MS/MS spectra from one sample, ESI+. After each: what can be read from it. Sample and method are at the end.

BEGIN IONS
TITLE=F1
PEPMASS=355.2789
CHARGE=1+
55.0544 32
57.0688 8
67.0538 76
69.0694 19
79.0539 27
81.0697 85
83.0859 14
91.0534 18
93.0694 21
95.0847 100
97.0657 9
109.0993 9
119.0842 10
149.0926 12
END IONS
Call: Small ions: 97.0657 C6H9O+, 95.0847 C7H11+, 93.0694 C7H9+, 91.0534 C7H7+, 83.0859 C6H11+, 81.0697 C6H9+, 79.0539 C6H7+, 69.0694 C5H9+, 67.0538 C5H7+, 57.0688 C4H9+, 55.0544 C4H7+. Often a marker: 91.0534 (benzyl or tropylium); isomers are possible. Elutes at 496 s.

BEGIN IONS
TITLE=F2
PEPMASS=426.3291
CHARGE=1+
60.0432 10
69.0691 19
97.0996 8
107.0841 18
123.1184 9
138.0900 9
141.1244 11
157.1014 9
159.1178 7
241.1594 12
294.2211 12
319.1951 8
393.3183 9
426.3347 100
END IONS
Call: Small ions: 157.1014 C12H13+, 69.0691 C5H9+. Elutes at 496 s.

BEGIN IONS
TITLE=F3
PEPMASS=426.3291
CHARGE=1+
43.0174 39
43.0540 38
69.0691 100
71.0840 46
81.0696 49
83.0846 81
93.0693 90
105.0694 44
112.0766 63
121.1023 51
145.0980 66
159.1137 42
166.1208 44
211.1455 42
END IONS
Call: Small ions: 112.0766 C6H10NO+, 105.0694 C8H9+, 93.0693 C7H9+, 83.0846 C6H11+, 81.0696 C6H9+, 69.0691 C5H9+, 43.0540 C3H7+, 43.0174 C2H3O+. Elutes at 496 s.

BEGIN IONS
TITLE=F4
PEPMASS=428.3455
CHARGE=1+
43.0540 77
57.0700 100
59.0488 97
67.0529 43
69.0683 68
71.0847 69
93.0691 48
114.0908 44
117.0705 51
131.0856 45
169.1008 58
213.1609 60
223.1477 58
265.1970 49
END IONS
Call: Small ions: 169.1008 C13H13+, 131.0856 C10H11+, 117.0705 C9H9+, 93.0691 C7H9+, 71.0847 C5H11+, 59.0488 C3H7O+, 57.0700 C4H9+, 43.0540 C3H7+. Elutes at 497 s.

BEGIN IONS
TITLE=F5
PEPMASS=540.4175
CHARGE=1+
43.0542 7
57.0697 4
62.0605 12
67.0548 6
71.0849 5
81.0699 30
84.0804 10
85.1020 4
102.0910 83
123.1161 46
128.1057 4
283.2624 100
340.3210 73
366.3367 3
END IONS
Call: Formula candidates: C31H59NO4P+ (97% of fragment height). The first would be C31H58NO4P as [M+H]+. If C31H59NO4P+: main product ions: 128.1057 C7H14NO+, 123.1161 C9H15+, 102.0910 C5H12NO+, 85.1020 C6H13+, 84.0804 C5H10N+, 81.0699 C6H9+, 71.0849 C5H11+, 67.0548 C5H7+, 62.0605 C2H8NO+, 57.0697 C4H9+, 43.0542 C3H7+. Elutes at 497 s.

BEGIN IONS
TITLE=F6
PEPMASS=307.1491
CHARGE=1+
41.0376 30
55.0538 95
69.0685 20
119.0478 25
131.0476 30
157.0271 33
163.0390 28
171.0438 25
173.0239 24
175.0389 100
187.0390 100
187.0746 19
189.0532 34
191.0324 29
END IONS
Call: Small ions: 55.0538 C4H7+, 41.0376 C3H5+. Elutes at 498 s.

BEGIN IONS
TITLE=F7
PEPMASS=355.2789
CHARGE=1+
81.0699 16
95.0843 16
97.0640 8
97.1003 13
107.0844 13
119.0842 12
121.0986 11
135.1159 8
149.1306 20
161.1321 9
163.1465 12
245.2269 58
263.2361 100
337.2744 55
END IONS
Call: Small ions: 135.1159 C10H15+, 97.1003 C7H13+, 81.0699 C6H9+. Elutes at 498 s.

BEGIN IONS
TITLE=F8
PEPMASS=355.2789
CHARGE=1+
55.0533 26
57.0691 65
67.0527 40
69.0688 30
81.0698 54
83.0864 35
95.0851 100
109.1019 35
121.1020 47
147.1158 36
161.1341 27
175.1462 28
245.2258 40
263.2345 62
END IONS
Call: Small ions: 121.1020 C9H13+, 109.1019 C8H13+, 95.0851 C7H11+, 83.0864 C6H11+, 81.0698 C6H9+, 69.0688 C5H9+, 57.0691 C4H9+, 55.0533 C4H7+. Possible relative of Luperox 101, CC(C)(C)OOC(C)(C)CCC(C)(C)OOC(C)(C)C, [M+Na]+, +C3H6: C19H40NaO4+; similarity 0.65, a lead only. Elutes at 498 s.

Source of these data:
Sample origin: Penicillium atrosanguineum
Instrument: 6545 Q-TOF LC/MS
Preparation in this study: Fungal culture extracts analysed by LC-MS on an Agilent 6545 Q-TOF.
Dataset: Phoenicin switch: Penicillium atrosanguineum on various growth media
